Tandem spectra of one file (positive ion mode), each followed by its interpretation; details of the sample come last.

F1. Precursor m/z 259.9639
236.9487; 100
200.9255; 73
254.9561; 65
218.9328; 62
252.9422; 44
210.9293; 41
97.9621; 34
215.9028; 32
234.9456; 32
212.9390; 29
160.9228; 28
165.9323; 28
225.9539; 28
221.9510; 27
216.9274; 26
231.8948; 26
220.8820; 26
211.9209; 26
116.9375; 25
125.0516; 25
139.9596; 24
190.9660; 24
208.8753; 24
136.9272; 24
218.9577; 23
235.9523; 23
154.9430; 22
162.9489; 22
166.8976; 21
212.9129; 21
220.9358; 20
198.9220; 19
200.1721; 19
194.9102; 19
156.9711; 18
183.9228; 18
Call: Likely inorganic or metal-containing ion. tR 365 s.

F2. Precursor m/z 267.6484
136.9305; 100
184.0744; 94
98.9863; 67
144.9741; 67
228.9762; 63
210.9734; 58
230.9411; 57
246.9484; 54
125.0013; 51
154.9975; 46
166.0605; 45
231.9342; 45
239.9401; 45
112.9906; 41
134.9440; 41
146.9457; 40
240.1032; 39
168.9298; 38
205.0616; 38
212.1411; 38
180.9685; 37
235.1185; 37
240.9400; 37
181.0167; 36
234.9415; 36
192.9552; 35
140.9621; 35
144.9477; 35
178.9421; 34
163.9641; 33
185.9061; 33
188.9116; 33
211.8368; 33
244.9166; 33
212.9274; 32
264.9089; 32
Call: Likely inorganic or metal-containing ion. tR 371 s.

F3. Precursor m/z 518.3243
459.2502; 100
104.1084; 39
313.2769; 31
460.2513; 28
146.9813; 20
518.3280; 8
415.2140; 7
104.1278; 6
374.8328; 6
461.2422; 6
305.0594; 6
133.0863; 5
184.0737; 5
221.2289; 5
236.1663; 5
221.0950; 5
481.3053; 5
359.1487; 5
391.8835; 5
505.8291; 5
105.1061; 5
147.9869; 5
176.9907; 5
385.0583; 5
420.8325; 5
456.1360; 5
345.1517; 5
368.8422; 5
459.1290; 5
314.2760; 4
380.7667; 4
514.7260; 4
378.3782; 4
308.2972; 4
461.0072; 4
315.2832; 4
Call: Probably LPC 16:0, C24H50NO7P, as [M+Na]+. tR 379 s.
Peak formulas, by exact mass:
- 104.1084 = C5H14NO+
- 236.1663 = C14H22NO2+
- 308.2972 = C20H38NO+
- 313.2769 = C19H37O3+
- 459.2502 = C21H41NaO7P+ loss of C3H9N
- 518.3280 = precursor

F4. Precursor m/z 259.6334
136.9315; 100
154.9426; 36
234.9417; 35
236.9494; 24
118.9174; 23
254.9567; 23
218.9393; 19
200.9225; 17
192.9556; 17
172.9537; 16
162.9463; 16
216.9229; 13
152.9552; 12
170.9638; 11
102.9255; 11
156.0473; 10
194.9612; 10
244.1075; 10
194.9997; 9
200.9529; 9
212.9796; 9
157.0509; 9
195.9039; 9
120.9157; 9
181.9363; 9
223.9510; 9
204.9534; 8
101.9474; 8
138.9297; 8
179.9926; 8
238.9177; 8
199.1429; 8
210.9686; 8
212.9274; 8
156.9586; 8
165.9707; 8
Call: Likely inorganic or metal-containing ion. tR 380 s.

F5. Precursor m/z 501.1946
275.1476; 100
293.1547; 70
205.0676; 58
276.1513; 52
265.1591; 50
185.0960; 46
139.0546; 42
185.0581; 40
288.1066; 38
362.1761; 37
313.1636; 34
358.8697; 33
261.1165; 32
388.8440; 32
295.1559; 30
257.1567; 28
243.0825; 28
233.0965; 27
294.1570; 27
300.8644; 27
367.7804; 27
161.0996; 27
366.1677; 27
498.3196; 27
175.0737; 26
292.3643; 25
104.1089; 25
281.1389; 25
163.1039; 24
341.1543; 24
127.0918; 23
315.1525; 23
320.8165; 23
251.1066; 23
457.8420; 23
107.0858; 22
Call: [M+H]+ of C25H31F3O5S, probably Fluticasone propionate, CCC(=O)OC1(C(=O)SCF)C(C)CC2C3CC(F)C4=CC(=O)C=CC4(C)C3(F)C(O)CC21C. tR 367 s.
Peak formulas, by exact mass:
- 107.0858 = C8H11+
- 127.0918 = C8H12F+
- 139.0546 = C11H7+
- 161.0996 = C8H17OS+
- 175.0737 = C9H10F3+
- 185.0581 = C10H8F3+
- 185.0960 = C13H13O+
- 233.0965 = C17H13O+
- 261.1165 = C12H21O4S+
- 265.1591 = C19H21O+
- 341.1543 = C22H20F3+ loss of C3H12O5S
Candidates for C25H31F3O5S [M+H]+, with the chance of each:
- Fluticasone propionate, CCC(=O)OC1(C(=O)SCF)C(C)CC2C3CC(F)C4=CC(=O)C=CC4(C)C3(F)C(O)CC21C (0.90)
- other (0.10)

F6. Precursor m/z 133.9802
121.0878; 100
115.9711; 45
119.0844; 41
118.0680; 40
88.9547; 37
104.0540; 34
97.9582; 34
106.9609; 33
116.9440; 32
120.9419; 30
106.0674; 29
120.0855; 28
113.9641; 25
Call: Likely inorganic or metal-containing ion. A better scan would help confirm this. tR 376 s.

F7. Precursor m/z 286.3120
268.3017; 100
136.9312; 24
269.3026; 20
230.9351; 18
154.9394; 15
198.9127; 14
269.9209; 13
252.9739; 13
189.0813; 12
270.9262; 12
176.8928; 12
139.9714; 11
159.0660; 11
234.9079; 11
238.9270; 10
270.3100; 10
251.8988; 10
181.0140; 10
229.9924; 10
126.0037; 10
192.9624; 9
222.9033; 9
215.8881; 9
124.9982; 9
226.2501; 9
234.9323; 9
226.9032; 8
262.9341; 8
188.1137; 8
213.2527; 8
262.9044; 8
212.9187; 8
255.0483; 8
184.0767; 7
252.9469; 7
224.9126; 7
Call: Ion formula probably C18H40NO+. Much of the strong signal is not assigned to this ion. tR 374 s.

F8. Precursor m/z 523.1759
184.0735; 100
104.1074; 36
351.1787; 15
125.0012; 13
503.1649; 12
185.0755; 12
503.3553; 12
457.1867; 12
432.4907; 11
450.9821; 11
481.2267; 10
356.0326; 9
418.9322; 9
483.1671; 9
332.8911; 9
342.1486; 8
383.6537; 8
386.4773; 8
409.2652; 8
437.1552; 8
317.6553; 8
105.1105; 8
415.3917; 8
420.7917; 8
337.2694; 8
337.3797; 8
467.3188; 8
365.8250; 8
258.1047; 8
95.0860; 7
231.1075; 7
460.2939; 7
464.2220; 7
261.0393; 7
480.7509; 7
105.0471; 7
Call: No annotation. tR 366 s.

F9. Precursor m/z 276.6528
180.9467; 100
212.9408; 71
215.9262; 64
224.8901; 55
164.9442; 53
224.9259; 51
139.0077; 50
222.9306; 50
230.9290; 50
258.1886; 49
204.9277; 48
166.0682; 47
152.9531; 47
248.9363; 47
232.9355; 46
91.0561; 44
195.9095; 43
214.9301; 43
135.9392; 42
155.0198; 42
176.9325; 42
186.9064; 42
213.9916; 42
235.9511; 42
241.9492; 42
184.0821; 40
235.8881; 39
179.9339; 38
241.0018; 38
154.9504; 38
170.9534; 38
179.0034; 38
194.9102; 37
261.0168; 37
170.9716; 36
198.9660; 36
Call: Likely inorganic or metal-containing ion. tR 372 s.

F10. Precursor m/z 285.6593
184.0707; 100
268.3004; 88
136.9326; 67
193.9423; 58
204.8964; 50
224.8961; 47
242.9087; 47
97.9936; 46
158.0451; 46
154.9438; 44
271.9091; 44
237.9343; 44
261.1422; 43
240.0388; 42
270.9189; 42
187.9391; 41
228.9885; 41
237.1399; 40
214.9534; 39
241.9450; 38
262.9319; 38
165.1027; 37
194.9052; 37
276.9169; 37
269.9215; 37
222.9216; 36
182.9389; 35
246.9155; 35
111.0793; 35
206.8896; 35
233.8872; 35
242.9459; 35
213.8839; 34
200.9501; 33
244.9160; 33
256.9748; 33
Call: Likely inorganic or metal-containing ion. tR 379 s.

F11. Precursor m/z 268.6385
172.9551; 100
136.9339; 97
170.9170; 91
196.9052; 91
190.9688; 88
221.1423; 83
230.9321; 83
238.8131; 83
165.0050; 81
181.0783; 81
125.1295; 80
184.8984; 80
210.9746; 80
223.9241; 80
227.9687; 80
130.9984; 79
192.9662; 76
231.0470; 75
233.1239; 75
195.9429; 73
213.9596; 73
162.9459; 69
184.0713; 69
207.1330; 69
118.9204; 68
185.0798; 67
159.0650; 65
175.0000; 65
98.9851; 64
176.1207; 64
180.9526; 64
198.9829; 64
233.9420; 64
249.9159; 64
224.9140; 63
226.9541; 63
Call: Likely inorganic or metal-containing ion. tR 380 s.

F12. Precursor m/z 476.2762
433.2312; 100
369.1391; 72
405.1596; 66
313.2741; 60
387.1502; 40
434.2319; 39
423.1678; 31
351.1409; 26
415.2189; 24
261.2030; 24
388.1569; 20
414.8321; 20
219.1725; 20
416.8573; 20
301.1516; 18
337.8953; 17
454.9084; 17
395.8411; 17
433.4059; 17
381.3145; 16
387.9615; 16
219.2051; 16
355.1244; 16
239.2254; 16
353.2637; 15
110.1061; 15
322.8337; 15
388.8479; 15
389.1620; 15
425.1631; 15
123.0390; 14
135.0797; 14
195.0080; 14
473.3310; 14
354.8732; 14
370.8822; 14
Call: The ion is C21H44NNaO7P+. A better scan would help confirm this. Much of the strong signal is not assigned to this ion. tR 372 s.

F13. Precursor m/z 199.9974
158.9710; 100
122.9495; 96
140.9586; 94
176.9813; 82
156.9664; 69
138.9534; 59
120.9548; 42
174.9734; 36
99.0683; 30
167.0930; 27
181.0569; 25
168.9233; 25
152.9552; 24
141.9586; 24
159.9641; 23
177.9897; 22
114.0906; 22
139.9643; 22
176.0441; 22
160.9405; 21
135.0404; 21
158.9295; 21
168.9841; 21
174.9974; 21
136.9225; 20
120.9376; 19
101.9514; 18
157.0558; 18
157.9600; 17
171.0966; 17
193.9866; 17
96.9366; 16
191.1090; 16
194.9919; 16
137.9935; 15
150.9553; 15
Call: Likely inorganic or metal-containing ion. tR 380 s.

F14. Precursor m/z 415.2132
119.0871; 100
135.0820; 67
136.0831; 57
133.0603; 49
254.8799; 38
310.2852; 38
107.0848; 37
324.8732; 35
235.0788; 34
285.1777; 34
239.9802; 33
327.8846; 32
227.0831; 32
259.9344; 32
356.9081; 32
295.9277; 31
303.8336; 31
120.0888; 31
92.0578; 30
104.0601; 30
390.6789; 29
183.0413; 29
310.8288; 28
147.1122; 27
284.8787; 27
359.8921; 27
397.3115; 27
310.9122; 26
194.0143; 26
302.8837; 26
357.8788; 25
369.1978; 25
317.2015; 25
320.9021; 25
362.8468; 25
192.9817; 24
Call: Ion formula probably C24H31O6+. A better scan would help confirm this. Much of the strong signal is not assigned to this ion. tR 364 s.

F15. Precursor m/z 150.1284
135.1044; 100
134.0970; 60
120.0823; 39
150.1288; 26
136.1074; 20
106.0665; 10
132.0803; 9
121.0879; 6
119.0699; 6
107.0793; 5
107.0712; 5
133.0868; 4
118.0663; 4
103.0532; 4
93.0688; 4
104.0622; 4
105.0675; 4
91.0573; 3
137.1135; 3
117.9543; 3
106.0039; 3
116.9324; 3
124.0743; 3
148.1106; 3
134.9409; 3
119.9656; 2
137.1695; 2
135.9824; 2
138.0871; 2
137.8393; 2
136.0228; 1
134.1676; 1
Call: Unknown. tR 366 s.

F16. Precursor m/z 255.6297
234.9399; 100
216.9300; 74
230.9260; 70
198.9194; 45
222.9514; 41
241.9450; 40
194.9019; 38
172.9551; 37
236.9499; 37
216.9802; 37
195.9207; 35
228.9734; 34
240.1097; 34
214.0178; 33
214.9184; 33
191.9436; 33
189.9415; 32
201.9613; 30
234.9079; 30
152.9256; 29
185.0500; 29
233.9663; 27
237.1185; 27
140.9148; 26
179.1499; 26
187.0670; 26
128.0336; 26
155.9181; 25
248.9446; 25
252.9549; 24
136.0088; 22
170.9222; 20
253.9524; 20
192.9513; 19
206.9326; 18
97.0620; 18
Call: Likely inorganic or metal-containing ion. tR 372 s.

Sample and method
Source: Homo sapiens
MS platform: maXis
Preparation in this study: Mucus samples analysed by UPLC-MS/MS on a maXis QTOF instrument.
Run details: material: sinus mucus
Study: CF sinusitis samples
Tags: cystic fibrosis, sinusitis, sputum
MassIVE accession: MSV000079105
